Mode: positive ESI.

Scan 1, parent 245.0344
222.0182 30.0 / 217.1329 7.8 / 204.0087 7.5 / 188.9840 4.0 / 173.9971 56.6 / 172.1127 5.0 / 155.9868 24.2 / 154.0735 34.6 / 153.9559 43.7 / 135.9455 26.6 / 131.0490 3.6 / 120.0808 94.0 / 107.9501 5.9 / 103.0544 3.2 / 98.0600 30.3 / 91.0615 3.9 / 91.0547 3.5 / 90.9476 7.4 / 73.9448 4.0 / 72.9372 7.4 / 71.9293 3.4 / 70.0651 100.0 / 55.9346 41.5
Reads as iron adduct ion (FeC8H15NO4+). (p = 0.87). Retention time: 1.8 min.

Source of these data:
Species: Mus musculus
Acquired on: Q Exactive
Study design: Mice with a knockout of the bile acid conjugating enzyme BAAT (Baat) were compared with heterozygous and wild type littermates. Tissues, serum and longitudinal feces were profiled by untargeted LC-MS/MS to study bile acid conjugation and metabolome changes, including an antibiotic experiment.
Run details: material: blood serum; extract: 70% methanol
Project: BAAT knockout mouse metabolome
Repository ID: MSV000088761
